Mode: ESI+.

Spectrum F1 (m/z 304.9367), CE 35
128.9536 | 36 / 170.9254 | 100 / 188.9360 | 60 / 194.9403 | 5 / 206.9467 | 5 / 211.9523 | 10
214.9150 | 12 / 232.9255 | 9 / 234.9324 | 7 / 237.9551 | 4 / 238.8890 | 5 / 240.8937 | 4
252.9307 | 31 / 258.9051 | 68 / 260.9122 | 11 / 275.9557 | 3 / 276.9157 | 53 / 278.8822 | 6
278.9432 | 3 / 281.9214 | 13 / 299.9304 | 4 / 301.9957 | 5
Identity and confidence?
Likely inorganic or metal-containing ion. Confidence 0.80. Observed at 14.4 min.

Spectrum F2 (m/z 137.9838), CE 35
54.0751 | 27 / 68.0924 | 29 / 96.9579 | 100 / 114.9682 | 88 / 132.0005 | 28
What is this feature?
Likely inorganic or metal-containing ion. A better scan would help confirm this. Confidence 0.78. Observed at 14.4 min.

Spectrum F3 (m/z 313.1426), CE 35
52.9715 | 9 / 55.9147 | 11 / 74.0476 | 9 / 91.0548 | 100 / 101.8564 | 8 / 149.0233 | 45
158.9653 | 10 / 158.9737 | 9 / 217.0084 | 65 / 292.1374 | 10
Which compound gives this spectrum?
Tentatively Benzyl butyl phthalate, CCCCOC(=O)c1ccccc1C(=O)OCc1ccccc1 or a related isomer (C19H20O4, [M+H]+). Confidence 0.61. Observed at 14.5 min.
Assigned peaks: 149.0233 C8H5O3+ | 91.0548 C7H7+

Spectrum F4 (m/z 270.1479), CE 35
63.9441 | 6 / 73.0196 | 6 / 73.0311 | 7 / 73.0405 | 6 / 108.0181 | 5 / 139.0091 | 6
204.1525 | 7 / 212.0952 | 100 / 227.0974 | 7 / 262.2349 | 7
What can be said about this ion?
Tentative formulas, best first: C9H24N3O4S+ 0.11. Observed at 14.5 min.

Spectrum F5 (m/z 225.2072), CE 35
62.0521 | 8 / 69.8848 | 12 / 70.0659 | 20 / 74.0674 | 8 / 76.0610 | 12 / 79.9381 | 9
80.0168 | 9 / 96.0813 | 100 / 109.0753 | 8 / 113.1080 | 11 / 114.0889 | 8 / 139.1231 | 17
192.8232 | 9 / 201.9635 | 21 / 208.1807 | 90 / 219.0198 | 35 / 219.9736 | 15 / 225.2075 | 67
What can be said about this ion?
Best ion formula, uncertain: C12H25N4+. The call may need more than this one scan. Confidence 0.83. Observed at 14.6 min.
Structure candidates for C12H24N4 [M+H]+, most likely first: 0.10 CC1CC2NC(C)NC3NC(C)CC(N1)C23 | 0.08 5,12-dimethyl-1,4,8,11-tetrazacyclotetradeca-4,11-diene, CC1=NCCNCCC(C)=NCCNCC1 | 0.03 CC1CC2NC(C)CC3NC(C)CC(N1)N32 | 0.79 something else
Assigned peaks: 225.2075 C12H25N4+ precursor | 208.1807 C12H22N3+ (NH3 lost) | 139.1231 C8H15N2+ (C4H10N2 lost) | 113.1080 C6H13N2+ | 96.0813 C6H10N+ | 70.0659 C4H8N+

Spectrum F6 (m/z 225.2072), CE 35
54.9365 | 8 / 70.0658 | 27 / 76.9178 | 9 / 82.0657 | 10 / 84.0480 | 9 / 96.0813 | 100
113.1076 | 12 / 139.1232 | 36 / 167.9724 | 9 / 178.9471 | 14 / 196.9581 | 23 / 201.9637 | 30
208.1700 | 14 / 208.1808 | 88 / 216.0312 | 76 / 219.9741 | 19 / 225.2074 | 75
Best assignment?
Ion C12H25N4+, likely [M+H]+ of C12H24N4; structure open. A better scan would help confirm this. Confidence 0.86. Observed at 15.0 min.
Structure candidates for C12H24N4 [M+H]+, most likely first: 0.13 CC1CC2NC(C)NC3NC(C)CC(N1)C23 | 0.09 5,12-dimethyl-1,4,8,11-tetrazacyclotetradeca-4,11-diene, CC1=NCCNCCC(C)=NCCNCC1 | 0.03 CC1CC2NC(C)CC3NC(C)CC(N1)N32 | 0.75 something else
Assigned peaks: 225.2074 C12H25N4+ precursor | 208.1808 C12H22N3+ (NH3 lost) | 139.1232 C8H15N2+ (C4H10N2 lost) | 113.1076 C6H13N2+ | 96.0813 C6H10N+ | 82.0657 C5H8N+ | 70.0658 C4H8N+

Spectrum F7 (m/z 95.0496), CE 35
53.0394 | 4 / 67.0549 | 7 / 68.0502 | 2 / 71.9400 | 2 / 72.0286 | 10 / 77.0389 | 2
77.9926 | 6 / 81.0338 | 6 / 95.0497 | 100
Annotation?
Best ion formula, uncertain: C6H7O+. The spectrum may be mixed. Observed at 15.0 min.

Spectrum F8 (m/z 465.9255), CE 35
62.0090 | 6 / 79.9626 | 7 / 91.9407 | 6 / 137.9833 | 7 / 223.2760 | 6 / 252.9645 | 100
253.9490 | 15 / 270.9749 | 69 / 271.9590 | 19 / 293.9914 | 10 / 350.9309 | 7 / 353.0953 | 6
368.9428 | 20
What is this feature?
Likely inorganic or metal-containing ion. Confidence 0.80. Observed at 15.0 min.

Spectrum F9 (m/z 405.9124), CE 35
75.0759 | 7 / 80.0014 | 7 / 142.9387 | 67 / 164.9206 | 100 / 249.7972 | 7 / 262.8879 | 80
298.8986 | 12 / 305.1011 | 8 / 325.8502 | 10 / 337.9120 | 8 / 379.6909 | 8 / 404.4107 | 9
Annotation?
Likely inorganic or metal-containing ion. Confidence 0.80. Observed at 15.2 min.

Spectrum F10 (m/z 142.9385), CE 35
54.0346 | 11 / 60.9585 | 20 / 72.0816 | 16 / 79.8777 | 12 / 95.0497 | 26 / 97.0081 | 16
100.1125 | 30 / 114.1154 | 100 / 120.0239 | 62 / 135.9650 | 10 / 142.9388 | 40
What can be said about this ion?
No annotation. The spectrum may be mixed. Observed at 15.2 min.

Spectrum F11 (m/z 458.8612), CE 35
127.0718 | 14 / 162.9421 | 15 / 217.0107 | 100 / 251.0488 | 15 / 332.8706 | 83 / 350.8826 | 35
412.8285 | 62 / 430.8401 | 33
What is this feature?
Likely inorganic or metal-containing ion. Confidence 0.65. Observed at 15.3 min.

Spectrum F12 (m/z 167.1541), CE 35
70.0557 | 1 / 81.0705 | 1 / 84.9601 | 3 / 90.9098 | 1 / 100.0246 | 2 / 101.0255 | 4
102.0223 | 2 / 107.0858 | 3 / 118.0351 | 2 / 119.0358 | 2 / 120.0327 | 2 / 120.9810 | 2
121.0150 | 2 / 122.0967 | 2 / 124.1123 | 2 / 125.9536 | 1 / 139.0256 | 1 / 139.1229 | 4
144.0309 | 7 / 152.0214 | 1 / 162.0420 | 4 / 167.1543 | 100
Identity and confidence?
The ion is C10H19N2+. This ion alone may not settle the call. Observed at 15.3 min.

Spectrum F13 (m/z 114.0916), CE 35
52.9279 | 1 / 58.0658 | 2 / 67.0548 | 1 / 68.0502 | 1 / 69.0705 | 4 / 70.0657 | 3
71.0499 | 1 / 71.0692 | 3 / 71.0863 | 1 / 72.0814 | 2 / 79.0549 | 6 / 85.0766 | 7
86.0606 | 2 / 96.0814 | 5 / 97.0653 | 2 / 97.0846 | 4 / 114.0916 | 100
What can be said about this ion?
Ion C6H12NO+, likely [M+H]+ of C6H11NO; structure open. Confidence 0.75. Observed at 15.4 min.
Structure candidates for C6H13NO2 [M+H-H2O]+, most likely first: 0.08 Aminocaproic acid, NCCCCCC(=O)O | 0.03 Leucine, CC(C)CC(N)C(=O)O | 0.89 something else
Assigned peaks: 114.0916 C6H12NO+ precursor | 97.0653 C6H9O+ (NH3 lost) | 96.0814 C6H10N+ (H2O lost) | 86.0606 C4H8NO+ (C2H4 lost) | 79.0549 C6H7+ (H2O + NH3 lost) | 72.0814 C4H10N+ (C2H2O lost) | 71.0863 C5H11+ (HNCO lost) | 71.0499 C4H7O+ (C2H5N lost) | 70.0657 C4H8N+ (C2H4O lost) | 69.0705 C5H9+ (CH3NO lost) | 68.0502 C4H6N+ (C2H6O lost) | 67.0548 C5H7+ (CH5NO lost) | 58.0658 C3H8N+ (C3H4O lost)

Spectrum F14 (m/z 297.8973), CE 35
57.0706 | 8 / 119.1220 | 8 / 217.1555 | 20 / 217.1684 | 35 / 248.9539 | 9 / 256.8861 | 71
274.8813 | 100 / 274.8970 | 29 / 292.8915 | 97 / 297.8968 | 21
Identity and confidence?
Likely inorganic or metal-containing ion. Confidence 0.80. Observed at 15.4 min.

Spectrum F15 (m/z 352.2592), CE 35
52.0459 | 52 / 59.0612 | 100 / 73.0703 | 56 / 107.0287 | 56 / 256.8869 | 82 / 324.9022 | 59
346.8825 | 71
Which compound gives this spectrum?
Best ion formula, uncertain: C19H34N3O3+. Much of the strong signal is not assigned to this ion. Observed at 15.5 min.

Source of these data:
Acquired on: Q Exactive
Study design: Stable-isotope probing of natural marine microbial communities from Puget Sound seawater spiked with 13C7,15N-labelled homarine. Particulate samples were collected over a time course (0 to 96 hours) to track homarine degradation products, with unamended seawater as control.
This injection: method: HILIC positive mode DDA; run type: blank
Title: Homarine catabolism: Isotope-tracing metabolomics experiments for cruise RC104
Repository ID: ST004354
